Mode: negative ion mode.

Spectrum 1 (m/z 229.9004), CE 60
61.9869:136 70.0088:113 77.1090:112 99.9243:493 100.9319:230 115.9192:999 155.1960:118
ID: Likely inorganic or metal-containing ion. (p = 0.80). Observed at 10.4 min.

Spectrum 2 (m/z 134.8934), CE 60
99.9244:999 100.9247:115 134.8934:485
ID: Likely inorganic or metal-containing ion. This scan alone may not settle the call. (p = 0.78). Observed at 9.7 min.

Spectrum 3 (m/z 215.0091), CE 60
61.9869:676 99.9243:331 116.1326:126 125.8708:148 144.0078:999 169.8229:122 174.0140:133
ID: Likely inorganic or metal-containing ion. (p = 0.80). Observed at 9.9 min.

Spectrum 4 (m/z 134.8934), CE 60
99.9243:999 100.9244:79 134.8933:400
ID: Likely inorganic or metal-containing ion. (p = 0.80). Observed at 10.4 min.

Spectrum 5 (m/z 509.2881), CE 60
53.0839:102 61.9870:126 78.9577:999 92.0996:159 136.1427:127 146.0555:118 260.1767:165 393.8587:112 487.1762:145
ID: Best ion formula, uncertain: C24H46O9P-. Observed at 9.8 min.

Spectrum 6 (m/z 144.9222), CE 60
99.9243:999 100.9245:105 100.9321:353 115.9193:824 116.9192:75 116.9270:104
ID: Likely inorganic or metal-containing ion. (p = 0.80). Observed at 10.4 min.

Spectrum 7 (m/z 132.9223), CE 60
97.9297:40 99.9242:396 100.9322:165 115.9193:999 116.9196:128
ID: Likely inorganic or metal-containing ion. (p = 0.80). Observed at 10.5 min.

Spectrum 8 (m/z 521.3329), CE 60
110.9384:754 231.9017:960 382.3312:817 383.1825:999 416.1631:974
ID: Best ion formula, uncertain: C26H49O10-. This scan alone may not settle the call. Much of the strong signal is not assigned to this ion. Observed at 10.0 min.

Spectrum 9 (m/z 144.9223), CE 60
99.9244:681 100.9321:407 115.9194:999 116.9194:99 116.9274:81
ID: Likely inorganic or metal-containing ion. (p = 0.80). Observed at 10.0 min.

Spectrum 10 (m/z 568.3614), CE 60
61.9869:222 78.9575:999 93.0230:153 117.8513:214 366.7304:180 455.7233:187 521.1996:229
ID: Ion formula C27H55NO9P-; adduct and structure open. This scan alone may not settle the call. Much of the strong signal is not assigned to this ion. Observed at 9.9 min.

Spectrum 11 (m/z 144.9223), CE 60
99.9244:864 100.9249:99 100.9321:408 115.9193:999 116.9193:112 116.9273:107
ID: Likely inorganic or metal-containing ion. (p = 0.80). Observed at 9.8 min.

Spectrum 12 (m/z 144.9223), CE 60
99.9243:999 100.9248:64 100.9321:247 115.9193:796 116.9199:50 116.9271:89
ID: Likely inorganic or metal-containing ion. (p = 0.80). Observed at 10.2 min.

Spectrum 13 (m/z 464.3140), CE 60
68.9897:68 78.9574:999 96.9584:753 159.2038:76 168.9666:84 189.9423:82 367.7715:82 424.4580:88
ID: Best ion formula, uncertain: C23H47NO6P-. Much of the strong signal is not assigned to this ion. Observed at 10.0 min.

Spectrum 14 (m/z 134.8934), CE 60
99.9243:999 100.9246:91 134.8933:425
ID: Likely inorganic or metal-containing ion. This scan alone may not settle the call. (p = 0.78). Observed at 9.9 min.

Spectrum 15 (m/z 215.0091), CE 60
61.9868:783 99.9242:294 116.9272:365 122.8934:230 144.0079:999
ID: Likely inorganic or metal-containing ion. (p = 0.80). Observed at 10.2 min.

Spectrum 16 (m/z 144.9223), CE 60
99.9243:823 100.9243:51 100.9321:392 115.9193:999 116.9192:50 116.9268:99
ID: Likely inorganic or metal-containing ion. (p = 0.80). Observed at 9.6 min.

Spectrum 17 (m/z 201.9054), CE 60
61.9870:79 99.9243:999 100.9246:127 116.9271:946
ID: Likely inorganic or metal-containing ion. (p = 0.80). Observed at 10.4 min.

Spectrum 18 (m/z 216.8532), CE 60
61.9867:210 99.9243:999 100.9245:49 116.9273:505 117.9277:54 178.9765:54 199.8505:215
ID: Likely inorganic or metal-containing ion. This scan alone may not settle the call. (p = 0.78). Observed at 10.3 min.

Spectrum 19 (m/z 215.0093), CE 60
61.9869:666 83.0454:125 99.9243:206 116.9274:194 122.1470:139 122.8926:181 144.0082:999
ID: Likely inorganic or metal-containing ion. (p = 0.80). Observed at 9.7 min.

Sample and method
Organism: Rattus norvegicus
MS platform: Thermo Q Exactive Orbitrap
Preparation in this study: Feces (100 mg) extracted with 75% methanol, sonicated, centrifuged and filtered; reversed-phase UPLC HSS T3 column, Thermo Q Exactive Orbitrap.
Sample metadata: time: 2 weeks; material: feces; health: CCl4-induced liver fibrosis; dose: 100 mg/kg body weight; sample source: Sily
Study: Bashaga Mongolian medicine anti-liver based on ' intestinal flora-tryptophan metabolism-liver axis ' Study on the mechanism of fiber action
